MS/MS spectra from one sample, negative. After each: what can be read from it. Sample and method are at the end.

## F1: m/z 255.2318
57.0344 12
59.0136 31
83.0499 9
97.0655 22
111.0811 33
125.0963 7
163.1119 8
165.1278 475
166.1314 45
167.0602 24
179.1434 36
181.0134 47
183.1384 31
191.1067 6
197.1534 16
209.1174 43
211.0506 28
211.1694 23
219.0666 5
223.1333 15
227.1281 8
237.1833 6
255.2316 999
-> Likely formula C16H32O2 ([M-H]-, ion C16H31O2-). The spectrum may be mixed. tR 257 s. Energy setting: 30.

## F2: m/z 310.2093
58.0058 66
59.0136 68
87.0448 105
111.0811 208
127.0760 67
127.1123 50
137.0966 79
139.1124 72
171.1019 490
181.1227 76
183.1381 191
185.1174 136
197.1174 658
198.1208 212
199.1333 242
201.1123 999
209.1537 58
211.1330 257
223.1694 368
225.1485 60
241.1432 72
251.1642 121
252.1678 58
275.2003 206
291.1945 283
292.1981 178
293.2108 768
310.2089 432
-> Precursor loses H2O to 292.1981. Small ions: 171.1019 C9H15O3-, 139.1124 C9H15O-, 127.1123 C8H15O-, 127.0760 C7H11O2-, 111.0811 C7H11O-, 87.0448 C4H7O2-, 59.0136 C2H3O2-. tR 255 s. Energy setting: 30.

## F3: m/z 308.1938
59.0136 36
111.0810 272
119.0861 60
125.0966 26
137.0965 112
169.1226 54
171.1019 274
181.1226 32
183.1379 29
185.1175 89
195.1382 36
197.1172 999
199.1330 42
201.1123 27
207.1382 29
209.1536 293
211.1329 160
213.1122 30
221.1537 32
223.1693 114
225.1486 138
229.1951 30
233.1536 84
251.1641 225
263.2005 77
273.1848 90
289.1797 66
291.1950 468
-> Likely formula C18H28O4 ([M-H]-, ion C18H27O4-). The selected precursor is its M+1 isotope peak. (p = 0.83). tR 253 s. Energy setting: 30.

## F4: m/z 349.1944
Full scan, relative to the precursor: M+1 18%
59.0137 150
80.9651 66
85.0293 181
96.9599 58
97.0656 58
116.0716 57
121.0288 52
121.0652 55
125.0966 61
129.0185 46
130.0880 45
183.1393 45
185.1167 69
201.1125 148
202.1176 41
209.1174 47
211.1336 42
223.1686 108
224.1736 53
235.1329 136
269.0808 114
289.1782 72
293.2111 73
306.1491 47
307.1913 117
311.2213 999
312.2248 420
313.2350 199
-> Best ion formula, uncertain: C18H32ClO4-. The selected precursor is its M+2 isotope peak. (p = 0.80). tR 252 s. Energy setting: 30.

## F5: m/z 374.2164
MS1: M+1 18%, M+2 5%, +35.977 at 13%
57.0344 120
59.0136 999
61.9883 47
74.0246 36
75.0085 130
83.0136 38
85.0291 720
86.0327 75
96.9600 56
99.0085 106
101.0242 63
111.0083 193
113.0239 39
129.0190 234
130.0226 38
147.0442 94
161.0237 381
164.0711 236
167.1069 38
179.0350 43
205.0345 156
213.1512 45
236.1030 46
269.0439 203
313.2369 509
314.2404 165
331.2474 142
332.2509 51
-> Small ions: 129.0190 C5H5O4-, 111.0083 C5H3O3-, 101.0242 C4H5O3-, 99.0085 C4H3O3-, 85.0291 C4H5O2-, 75.0085 C2H3O3-, 59.0136 C2H3O2-, 57.0344 C3H5O-. tR 253 s. Energy setting: 30.

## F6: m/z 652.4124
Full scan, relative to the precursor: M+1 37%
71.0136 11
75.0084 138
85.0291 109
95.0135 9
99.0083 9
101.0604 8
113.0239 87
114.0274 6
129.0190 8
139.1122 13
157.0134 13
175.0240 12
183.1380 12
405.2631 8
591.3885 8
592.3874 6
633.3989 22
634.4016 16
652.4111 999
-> Likely formula C36H60O10 ([M-H]-, ion C36H59O10-). The selected precursor is its M+1 isotope peak. (p = 0.79). tR 255 s. Energy setting: 30.

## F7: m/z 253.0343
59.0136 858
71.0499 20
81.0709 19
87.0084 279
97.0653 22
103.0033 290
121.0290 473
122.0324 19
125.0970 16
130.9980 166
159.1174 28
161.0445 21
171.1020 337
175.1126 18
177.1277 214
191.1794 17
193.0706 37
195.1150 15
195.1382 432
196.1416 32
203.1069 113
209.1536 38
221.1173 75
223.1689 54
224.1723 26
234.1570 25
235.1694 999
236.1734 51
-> Likely formula C11H10O7 ([M-H]-, ion C11H9O7-). The spectrum may be mixed. tR 251 s. Energy setting: 30.

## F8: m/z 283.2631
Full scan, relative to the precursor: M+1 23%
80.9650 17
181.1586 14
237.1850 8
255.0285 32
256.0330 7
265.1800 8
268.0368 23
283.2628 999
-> Best ion formula, uncertain: C18H35O2-. tR 256 s. Energy setting: 30.

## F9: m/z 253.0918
59.0136 999 C2H3O2-
60.0169 16
81.0707 12
87.0084 347 C3H3O3-
88.0121 13
96.9600 12
103.0033 409 C3H3O4-
104.0074 13
112.9874 12
121.0290 567 C7H5O2-
122.0327 31
125.0965 11
130.9980 214 C4H3O5-
161.0448 23
171.1021 393
172.1068 12
177.1278 24
191.1782 10
193.0715 51 C7H13O6-
195.1378 61
209.1534 47
223.1703 39
224.1730 16
233.1521 11
235.1693 818
236.1739 55
-> Best ion formula, uncertain: C9H17O8-. (p = 0.81) The spectrum may be mixed. tR 254 s. Energy setting: 30.

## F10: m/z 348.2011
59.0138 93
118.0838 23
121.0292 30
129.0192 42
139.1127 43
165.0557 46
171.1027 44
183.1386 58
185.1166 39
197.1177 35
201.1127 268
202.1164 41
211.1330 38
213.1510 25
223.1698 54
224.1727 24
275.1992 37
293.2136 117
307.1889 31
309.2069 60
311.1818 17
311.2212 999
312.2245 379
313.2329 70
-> Best ion formula, uncertain: C18H32ClO4-. The selected precursor is its M+1 isotope peak. (p = 0.79). tR 253 s. Energy setting: 30.

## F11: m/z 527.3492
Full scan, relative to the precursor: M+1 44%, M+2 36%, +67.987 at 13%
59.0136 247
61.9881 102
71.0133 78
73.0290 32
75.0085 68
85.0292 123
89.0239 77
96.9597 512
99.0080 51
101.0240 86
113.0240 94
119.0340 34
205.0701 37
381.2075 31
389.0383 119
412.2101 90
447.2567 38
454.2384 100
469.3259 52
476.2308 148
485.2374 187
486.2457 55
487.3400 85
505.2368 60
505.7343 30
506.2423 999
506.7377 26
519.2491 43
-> Small ions: 113.0240 C5H5O3-, 101.0240 C4H5O3-, 99.0080 C4H3O3-, 89.0239 C3H5O3-, 85.0292 C4H5O2-, 75.0085 C2H3O3-, 71.0133 C3H3O2-, 59.0136 C2H3O2-. tR 256 s. Energy setting: 30.

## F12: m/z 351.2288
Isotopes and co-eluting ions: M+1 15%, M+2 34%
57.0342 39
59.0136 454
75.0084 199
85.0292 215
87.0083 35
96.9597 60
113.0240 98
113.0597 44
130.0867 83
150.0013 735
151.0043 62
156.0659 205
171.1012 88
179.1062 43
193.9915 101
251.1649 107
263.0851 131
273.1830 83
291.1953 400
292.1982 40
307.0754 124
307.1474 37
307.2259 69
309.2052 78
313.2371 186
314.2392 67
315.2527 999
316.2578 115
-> The ion is C18H36ClO4-. This ion alone may not settle the call. tR 259 s. Energy setting: 30.

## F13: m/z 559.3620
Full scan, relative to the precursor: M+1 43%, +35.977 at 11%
61.9881 79
75.0085 66 C2H3O3-
85.0290 51 C4H5O2-
96.9597 325
99.0084 40
113.0241 89 C5H5O3-
164.0712 55
188.0711 40
206.0820 79
327.2157 49 C18H31O5-
423.3241 63 C29H43O2-
455.3136 273 C29H43O4-
456.3143 43
471.3458 999 C30H47O4-
472.3496 218
473.3620 624 C30H49O4-
474.3648 106
499.3052 218 C30H43O6-
-> Best ion formula, uncertain: C33H51O7-. (p = 0.51). tR 258 s. Energy setting: 30.

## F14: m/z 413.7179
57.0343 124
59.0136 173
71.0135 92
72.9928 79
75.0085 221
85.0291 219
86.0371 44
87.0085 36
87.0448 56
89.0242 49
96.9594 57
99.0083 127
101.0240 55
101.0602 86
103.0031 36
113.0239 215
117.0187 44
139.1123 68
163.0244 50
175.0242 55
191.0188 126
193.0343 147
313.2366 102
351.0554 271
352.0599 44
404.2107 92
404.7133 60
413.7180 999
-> Small ions: 139.1123 C9H15O-, 117.0187 C4H5O4-, 113.0239 C5H5O3-, 103.0031 C3H3O4-, 101.0602 C5H9O2-, 101.0240 C4H5O3-, 99.0083 C4H3O3-, 89.0242 C3H5O3-, 87.0448 C4H7O2-, 87.0085 C3H3O3-, 85.0291 C4H5O2-, 75.0085 C2H3O3-, 72.9928 C2HO3-, 71.0135 C3H3O2-, 59.0136 C2H3O2-, 57.0343 C3H5O-. Possible markers: 113.0239 (hexuronic acid or hexose fragment), 89.0242 (lactate). The spectrum may be mixed. tR 253 s. Energy setting: 30.

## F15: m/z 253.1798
59.0136 442 C2H3O2-
60.0170 9
71.0500 12
81.0707 9
87.0084 160 C3H3O3-
97.0654 12
103.0033 147
121.0290 248 C7H5O2-
122.0323 18
130.9981 64
159.1174 25 C12H15-
163.1120 12
171.1020 118 C9H15O3-
177.1277 130 C12H17O-
178.1308 11
191.1795 10
193.0710 23
195.1382 228 C12H19O2-
196.1408 22
203.1066 69
209.1537 18 C13H21O2-
217.1577 9
221.1173 50
223.1692 25 C14H23O2-
224.1736 8
235.1693 410 C15H23O2-
236.1730 53
253.1797 999 C15H25O3- precursor
-> A weak lead: FA 15:2;O, C15H26O3, [M-H]-. (p = 0.50) The spectrum may be mixed. tR 251 s. Energy setting: 30.

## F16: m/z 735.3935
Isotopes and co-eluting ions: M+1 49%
85.0292 123 C4H5O2-
95.0136 10
99.0084 14
113.0240 160 C5H5O3-
116.0111 19
157.0133 22
175.0242 18
515.3715 12
649.3924 77 C36H57O10-
650.3947 14
653.4236 34
690.3924 11
691.4031 999 C38H59O11-
692.4066 246
717.3851 11
735.3992 58 C39H59O13- precursor
-> Likely formula C39H60O13 ([M-H]-, ion C39H59O13-). (p = 0.85). tR 251 s. Energy setting: 30.

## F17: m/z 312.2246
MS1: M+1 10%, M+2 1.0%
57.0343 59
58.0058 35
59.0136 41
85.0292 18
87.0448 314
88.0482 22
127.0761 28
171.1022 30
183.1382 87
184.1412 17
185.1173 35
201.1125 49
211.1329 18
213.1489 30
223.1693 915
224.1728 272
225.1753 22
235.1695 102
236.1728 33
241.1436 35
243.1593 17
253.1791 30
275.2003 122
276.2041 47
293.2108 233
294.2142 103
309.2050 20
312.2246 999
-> The ion is C18H31O4-. The selected precursor is its M+1 isotope peak. (p = 0.95). tR 251 s. Energy setting: 30.

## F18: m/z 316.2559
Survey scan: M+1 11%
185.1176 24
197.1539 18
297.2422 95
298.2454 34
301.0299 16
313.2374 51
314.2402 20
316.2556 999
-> [M-H]- of C18H36O4; a weak lead is 9,10-Dihydroxystearic acid, CCCCCCCCC(O)C(O)CCCCCCCC(=O)O or something close to it. The selected precursor is its M+1 isotope peak. (p = 0.66). tR 257 s. Energy setting: 30.

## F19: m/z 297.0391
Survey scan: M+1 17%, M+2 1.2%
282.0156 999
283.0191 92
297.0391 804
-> Likely formula C16H10O6 ([M-H]-, ion C16H9O6-). (p = 0.81). tR 251 s. Energy setting: 30.
Structure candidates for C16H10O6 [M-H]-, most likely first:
  8,9-dihydroxy-10-methoxy-[1]benzofuro[3,2-c]chromen-6-one, COc1c(O)c(O)cc2c1oc1c3ccccc3oc(=O)c21, p=0.08
  Sativol, COc1ccc2c(oc(=O)c3c4ccc(O)cc4oc23)c1O, p=0.06
  4',5'-Dihydroxy-7-methoxy-5,2'-oxido-4-phenylcoumarin, COc1cc2oc(O)cc3c4cc(O)c(=O)cc4oc(c1)c23, p=0.05
  3'-Methoxycoumestrol, COc1cc2c(cc1O)oc1c3ccc(O)cc3oc(=O)c21, p=0.04
  Trifoliol, COc1cc(O)c2c(c1)oc1c3ccc(O)cc3oc(=O)c12, p=0.04
  something else, p=0.73

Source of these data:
Sample origin: Medicago sativa (alfalfa silage)
Mass spectrometer: Thermo Orbitrap Exploris 120
Method: negative mode
Treatment: no inoculation (water spray control)
Material: alfalfa silage
Run details: factor: No inoculation; chromatography: Reversed phase; Phenomenex Kinetex HILIC (50 x 2.1 mm, 2.6 μm)
Title: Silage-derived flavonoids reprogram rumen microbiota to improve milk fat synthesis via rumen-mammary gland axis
